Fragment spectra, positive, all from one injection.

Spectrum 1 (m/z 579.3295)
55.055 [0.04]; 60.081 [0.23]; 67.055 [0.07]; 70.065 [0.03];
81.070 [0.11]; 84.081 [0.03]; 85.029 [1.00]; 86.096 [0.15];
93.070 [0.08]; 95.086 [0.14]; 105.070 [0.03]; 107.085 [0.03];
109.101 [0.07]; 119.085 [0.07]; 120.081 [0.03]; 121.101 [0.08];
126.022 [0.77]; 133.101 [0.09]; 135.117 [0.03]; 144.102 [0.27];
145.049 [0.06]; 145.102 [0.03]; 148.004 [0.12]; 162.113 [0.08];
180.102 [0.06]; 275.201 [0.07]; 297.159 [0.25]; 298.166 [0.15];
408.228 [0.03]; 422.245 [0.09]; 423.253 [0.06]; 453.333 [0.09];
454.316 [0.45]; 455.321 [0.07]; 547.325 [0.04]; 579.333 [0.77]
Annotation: Fragments with one fitting formula: 162.113 C7H16NO3+, 144.102 C7H14NO2+, 133.101 C10H13+, 121.101 C9H13+, 119.085 C9H11+, 109.101 C8H13+, 95.086 C7H11+, 93.070 C7H9+, 86.096 C5H12N+, 85.029 C4H5O2+, 81.070 C6H9+, 67.055 C5H7+, 60.081 C3H10N+. Commonly read as 85.029 (the acylcarnitine marker), though other structures fit. tR 4.1 min.

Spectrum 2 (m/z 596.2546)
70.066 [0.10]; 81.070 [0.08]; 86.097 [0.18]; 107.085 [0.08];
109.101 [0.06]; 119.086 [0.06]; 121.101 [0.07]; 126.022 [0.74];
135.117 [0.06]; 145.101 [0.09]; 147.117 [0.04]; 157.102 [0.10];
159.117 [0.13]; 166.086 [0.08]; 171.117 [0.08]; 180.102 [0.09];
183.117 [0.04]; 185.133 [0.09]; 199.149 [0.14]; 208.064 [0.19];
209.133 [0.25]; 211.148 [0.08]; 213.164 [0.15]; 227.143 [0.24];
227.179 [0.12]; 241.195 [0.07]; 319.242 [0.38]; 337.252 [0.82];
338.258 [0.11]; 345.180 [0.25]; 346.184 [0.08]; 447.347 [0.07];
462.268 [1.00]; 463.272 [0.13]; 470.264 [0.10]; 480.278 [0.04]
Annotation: Composition C26H46NO10S2+; not identified further. Class: Steroids and steroid derivatives. tR 4.1 min.
Peak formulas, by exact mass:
  337.252 C24H33O+
  319.242 C24H31+
  241.195 C18H25+
  227.179 C17H23+
  227.143 C16H19O+
  213.164 C16H21+
  211.148 C16H19+
  209.133 C16H17+
  208.064 C7H14NO4S+
  199.149 C15H19+
  185.133 C14H17+
  180.102 C10H14NO2+
  171.117 C13H15+
  166.086 C9H12NO2+
  159.117 C12H15+
  157.102 C12H13+
  145.101 C11H13+
  135.117 C10H15+
  126.022 C2H8NO3S+
  121.101 C9H13+
  119.086 C9H11+
  109.101 C8H13+
  107.085 C8H11+
  86.097 C5H12N+
  81.070 C6H9+
  70.066 C4H8N+

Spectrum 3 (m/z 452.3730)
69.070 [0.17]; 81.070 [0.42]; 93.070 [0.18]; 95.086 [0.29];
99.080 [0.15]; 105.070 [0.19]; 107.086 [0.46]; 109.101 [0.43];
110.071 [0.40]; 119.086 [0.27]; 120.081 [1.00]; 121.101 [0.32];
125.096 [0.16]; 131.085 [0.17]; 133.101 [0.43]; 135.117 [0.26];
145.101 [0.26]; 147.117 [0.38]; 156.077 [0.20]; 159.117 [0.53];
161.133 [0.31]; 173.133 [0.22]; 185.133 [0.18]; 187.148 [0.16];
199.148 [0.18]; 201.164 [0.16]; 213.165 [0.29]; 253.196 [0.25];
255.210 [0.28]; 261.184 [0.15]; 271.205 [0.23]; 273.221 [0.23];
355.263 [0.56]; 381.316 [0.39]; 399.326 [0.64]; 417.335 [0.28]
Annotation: Best ion formula, uncertain: C27H50NO4+. Class: Steroids and steroid derivatives. tR 4.2 min.
Peak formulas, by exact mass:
  417.335 C27H45O3+ (loss of H2O + NH3)
  399.326 C27H43O2+ (loss of 2 H2O + NH3)
  381.316 C27H41O+ (loss of H9NO3)
  213.165 C16H21+
  201.164 C15H21+
  199.148 C15H19+
  187.148 C14H19+
  185.133 C14H17+
  173.133 C13H17+
  161.133 C12H17+
  159.117 C12H15+
  147.117 C11H15+
  145.101 C11H13+
  135.117 C10H15+
  133.101 C10H13+
  131.085 C10H11+
  125.096 C8H13O+
  121.101 C9H13+
  119.086 C9H11+
  109.101 C8H13+
  107.086 C8H11+
  105.070 C8H9+
  99.080 C6H11O+
  95.086 C7H11+
  93.070 C7H9+
  81.070 C6H9+
  69.070 C5H9+
